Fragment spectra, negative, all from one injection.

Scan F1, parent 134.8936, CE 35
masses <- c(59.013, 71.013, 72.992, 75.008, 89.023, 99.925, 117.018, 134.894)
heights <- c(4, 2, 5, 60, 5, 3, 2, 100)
No confident match or formula. The spectrum may be mixed. Observed at 10.7 min.

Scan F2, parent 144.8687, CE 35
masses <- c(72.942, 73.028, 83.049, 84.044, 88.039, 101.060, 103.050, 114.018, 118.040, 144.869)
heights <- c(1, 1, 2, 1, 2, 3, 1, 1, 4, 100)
Unassigned. Observed at 10.7 min.

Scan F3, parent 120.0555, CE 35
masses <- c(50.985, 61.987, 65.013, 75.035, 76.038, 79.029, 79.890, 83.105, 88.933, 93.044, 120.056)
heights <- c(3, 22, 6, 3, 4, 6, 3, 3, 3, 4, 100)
Neutral losses: HCN to 93.044. Small ions: 93.044 C5H5N2-, 79.029 C4H3N2-. Observed at 10.6 min.

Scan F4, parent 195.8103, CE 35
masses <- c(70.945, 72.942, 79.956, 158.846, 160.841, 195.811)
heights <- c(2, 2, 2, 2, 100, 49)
Likely inorganic or metal-containing ion. A better scan would help confirm this. (p = 0.74). Observed at 10.7 min.

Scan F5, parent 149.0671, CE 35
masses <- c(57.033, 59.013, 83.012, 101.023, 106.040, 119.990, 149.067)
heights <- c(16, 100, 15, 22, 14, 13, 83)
No confident match or formula. The spectrum may be mixed. Observed at 10.7 min.

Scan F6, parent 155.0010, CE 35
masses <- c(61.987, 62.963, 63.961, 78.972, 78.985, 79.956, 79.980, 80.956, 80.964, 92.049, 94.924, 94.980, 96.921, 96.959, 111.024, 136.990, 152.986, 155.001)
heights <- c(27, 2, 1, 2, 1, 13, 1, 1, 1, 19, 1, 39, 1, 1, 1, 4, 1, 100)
Likely inorganic or metal-containing ion. (p = 0.80). Observed at 10.5 min.

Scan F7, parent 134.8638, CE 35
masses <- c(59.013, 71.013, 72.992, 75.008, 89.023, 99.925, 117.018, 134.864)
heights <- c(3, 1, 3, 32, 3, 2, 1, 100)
No confident match or formula. The spectrum may be mixed. Observed at 10.5 min.

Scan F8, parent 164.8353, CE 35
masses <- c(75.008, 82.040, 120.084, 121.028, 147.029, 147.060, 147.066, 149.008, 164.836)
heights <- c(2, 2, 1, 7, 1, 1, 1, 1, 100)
Not annotated. Observed at 10.7 min.

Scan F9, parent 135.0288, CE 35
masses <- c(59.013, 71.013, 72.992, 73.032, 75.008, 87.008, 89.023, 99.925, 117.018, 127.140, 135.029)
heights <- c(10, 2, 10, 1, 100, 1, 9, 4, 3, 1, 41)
Neutral losses: C2H4O2 to 75.008. Small ions: 89.023 C3H5O3-, 75.008 C2H3O3-, 72.992 C2HO3-, 59.013 C2H3O2-. Observed at 10.7 min.

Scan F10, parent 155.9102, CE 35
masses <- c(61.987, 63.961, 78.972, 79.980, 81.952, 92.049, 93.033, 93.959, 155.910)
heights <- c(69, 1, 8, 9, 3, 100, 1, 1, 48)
Likely inorganic or metal-containing ion. (p = 0.80) The spectrum may be mixed. Observed at 10.7 min.

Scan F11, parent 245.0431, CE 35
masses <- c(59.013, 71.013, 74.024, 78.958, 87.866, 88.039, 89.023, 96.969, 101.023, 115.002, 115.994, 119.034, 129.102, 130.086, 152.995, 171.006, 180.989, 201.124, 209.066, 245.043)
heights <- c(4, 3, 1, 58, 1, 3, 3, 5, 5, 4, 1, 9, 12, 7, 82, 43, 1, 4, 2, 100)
Small ions: 119.034 C4H7O4-, 101.023 C4H5O3-. Observed at 10.6 min.

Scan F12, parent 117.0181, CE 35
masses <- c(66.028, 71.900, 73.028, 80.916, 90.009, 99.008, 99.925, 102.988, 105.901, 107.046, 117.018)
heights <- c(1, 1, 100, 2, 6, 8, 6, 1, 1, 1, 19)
Neutral losses: CO2 to 73.028. Small ions: 99.008 C4H3O3-, 73.028 C3H5O2-. Observed at 10.6 min.

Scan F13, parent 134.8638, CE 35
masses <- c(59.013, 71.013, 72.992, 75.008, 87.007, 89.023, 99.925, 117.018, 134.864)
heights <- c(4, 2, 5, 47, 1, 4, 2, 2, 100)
Not annotated. The spectrum may be mixed. Observed at 10.7 min.

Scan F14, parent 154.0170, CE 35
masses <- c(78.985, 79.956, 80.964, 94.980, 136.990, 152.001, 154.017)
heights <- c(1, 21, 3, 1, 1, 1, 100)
Likely inorganic or metal-containing ion. (p = 0.80). Observed at 10.6 min.

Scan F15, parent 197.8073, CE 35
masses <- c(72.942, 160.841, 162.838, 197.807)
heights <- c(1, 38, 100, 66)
Likely inorganic or metal-containing ion. A better scan would help confirm this. (p = 0.77). Observed at 10.7 min.

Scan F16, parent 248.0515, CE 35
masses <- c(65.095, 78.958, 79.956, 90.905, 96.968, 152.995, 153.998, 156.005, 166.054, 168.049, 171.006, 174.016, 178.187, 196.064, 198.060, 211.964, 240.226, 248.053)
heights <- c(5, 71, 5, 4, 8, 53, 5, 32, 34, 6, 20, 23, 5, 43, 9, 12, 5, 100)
Likely inorganic or metal-containing ion. A better scan would help confirm this. (p = 0.78). Observed at 10.8 min.

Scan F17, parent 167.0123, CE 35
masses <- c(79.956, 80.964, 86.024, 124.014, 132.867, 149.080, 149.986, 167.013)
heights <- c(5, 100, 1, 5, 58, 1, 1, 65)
Likely inorganic or metal-containing ion. (p = 0.80). Observed at 10.5 min.

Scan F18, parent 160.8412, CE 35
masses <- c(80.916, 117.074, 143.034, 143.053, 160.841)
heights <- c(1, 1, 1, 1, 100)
Likely inorganic or metal-containing ion. A better scan would help confirm this. (p = 0.78). Observed at 10.8 min.

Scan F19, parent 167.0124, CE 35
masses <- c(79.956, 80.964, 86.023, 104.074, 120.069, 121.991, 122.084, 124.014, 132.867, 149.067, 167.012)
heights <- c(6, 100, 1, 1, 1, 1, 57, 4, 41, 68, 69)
Likely inorganic or metal-containing ion. (p = 0.80) The spectrum may be mixed. Observed at 10.7 min.

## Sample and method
Mass spectrometer: Q Exactive
Latitude and longitude as deposited: 48.15 N, 123.01 W
Material: marine particulate matter on filter
Treatment: 13C7,15N-labelled homarine
Dose: 90 nM
Setting: Puget Sound seawater, 8 m depth, summer
Method: HILIC negative mode DDA
Time: 24 hours
Title: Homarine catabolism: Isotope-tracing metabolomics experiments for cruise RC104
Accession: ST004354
